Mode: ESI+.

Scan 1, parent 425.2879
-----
1. 85.028: 18% C4H5O2+
2. 109.102: 4%
3. 425.286: 100% precursor
-----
Ion formula probably C22H42NaO6+. Another ion of the same compound would help confirm this. Estimated probability 0.50. It comes off at 947 s.

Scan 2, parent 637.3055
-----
1. 83.049: 6% C5H7O+
2. 133.101: 2%
3. 147.117: 21% C11H15+
4. 163.016: 4%
5. 184.074: 6%
6. 239.048: 11%
7. 260.993: 3%
8. 295.110: 4%
9. 337.024: 62%
10. 393.087: 47% C15H23O8P2+
11. 469.119: 7%
12. 525.181: 17%
13. 581.243: 25% C29H43O8P2+
14. 637.305: 100% precursor
-----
Tentatively CC(C)(C)c1ccc(OP2(=O)OCC3(CO2)COP(=O)(Oc2ccc(C(C)(C)C)cc2C(C)(C)C)OC3)c(C(C)(C)C)c1 (C33H50O8P2, [M+H]+). Estimated probability 0.64. It comes off at 988 s.
Ranked candidates for C33H50O8P2 [M+H]+: CC(C)(C)c1ccc(OP2(=O)OCC3(CO2)COP(=O)(Oc2ccc(C(C)(C)C)cc2C(C)(C)C)OC3)c(C(C)(C)C)c1 (64%); none of these (36%)

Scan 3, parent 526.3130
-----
1. 71.085: 5% C5H11+
2. 81.069: 4%
3. 83.085: 3%
4. 85.101: 8% C6H13+
5. 88.039: 30% C3H6NO2+
6. 95.085: 7% C7H11+
7. 97.101: 3%
8. 98.984: 22% H4O4P+
9. 106.049: 21% C3H8NO3+
10. 109.101: 5% C8H13+
11. 155.010: 14% C3H8O5P+
12. 173.020: 11% C3H10O6P+
13. 236.149: 20% C10H22NO5+
14. 260.052: 5% C6H15NO8P+
15. 308.294: 3%
16. 341.304: 100% C21H41O3+
17. 342.307: 21%
18. 354.300: 11% C21H40NO3+
19. 421.270: 20% C21H42O6P+
20. 508.302: 10% C24H47NO8P+
21. 524.392: 8%
22. 526.312: 13% precursor
-----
Tentatively the lipid LPS 18:0 (C24H48NO9P, [M+H]+). Estimated probability 0.67. It comes off at 810 s.

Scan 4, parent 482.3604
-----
1. 71.073: 2%
2. 83.085: 3%
3. 86.096: 27% C5H12N+
4. 95.086: 2%
5. 104.107: 100% C5H14NO+
6. 125.000: 28% C2H6O4P+
7. 184.073: 48%
8. 308.294: 6%
9. 339.290: 19% C21H39O3+
10. 341.304: 9% C21H41O3+
11. 480.308: 3%
12. 482.360: 53% precursor
-----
Likely the lipid LPC O-16:0 (C24H52NO6P, [M+H]+). Estimated probability 0.73. It comes off at 816 s.

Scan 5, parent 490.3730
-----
1. 104.107: 100% C5H14NO+
2. 132.101: 22% C6H14NO2+
3. 236.149: 3%
4. 488.311: 5%
5. 490.373: 41% precursor
-----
[M+H]+ of C26H51NO7; probably LDGCC 16:0, CCCCCCCCCCCCCCCC(=O)OCC(O)COC(OCC[N+](C)(C)C)C(=O)[O-] or a near isomer. Estimated probability 0.81. It comes off at 867 s.
Ranked candidates for C26H51NO7 [M+H]+: LDGCC 16:0, CCCCCCCCCCCCCCCC(=O)OCC(O)COC(OCC[N+](C)(C)C)C(=O)[O-] (81%); none of these (19%)

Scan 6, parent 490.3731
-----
1. 73.028: 3%
2. 86.096: 4% C5H12N+
3. 104.107: 100% C5H14NO+
4. 105.110: 6%
5. 132.102: 27% C6H14NO2+
6. 490.373: 62% precursor
-----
[M+H]+ of C26H51NO7; probably LDGCC 16:0, CCCCCCCCCCCCCCCC(=O)OCC(O)COC(OCC[N+](C)(C)C)C(=O)[O-] or a near isomer. Estimated probability 0.84. It comes off at 844 s.
Ranked candidates for C26H51NO7 [M+H]+: LDGCC 16:0, CCCCCCCCCCCCCCCC(=O)OCC(O)COC(OCC[N+](C)(C)C)C(=O)[O-] (84%); none of these (16%)

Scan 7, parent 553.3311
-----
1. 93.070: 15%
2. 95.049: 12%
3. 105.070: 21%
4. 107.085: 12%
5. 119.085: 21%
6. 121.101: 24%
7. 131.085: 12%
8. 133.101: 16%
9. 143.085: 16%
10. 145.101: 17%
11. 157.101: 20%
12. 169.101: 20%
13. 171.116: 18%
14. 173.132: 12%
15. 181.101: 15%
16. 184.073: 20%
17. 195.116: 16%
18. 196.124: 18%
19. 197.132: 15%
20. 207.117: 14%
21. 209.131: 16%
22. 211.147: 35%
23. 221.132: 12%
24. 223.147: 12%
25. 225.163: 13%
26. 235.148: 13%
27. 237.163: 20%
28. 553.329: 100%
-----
Fragments with one fitting formula: 173.132 C13H17+, 171.116 C13H15+, 169.101 C13H13+, 157.101 C12H13+, 145.101 C11H13+, 143.085 C11H11+, 133.101 C10H13+, 131.085 C10H11+, 121.101 C9H13+, 119.085 C9H11+, 107.085 C8H11+, 105.070 C8H9+, 95.049 C6H7O+, 93.070 C7H9+. Tentative formulas, best first: C37H45O4+ 0.47; C25H49N2O11+ 0.43. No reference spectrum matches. It comes off at 922 s.

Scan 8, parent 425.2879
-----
1. 85.028: 73% C4H5O2+
2. 144.102: 5%
3. 425.286: 100% precursor
-----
Likely formula C22H42O6 ([M+Na]+, ion C22H42NaO6+). Another ion of the same compound would help confirm this. Estimated probability 0.71. It comes off at 960 s.

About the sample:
Sample origin: Orbicella faveolata
MS platform: impact II
Study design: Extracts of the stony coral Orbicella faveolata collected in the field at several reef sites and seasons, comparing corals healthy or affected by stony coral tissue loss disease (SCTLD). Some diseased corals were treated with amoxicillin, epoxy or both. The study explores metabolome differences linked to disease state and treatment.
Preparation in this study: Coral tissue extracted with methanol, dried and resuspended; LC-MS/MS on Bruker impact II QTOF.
Material: coral tissue extract
Time: Fall
Setting: ECA
Health: healthy (SCTLD absent)
Dataset: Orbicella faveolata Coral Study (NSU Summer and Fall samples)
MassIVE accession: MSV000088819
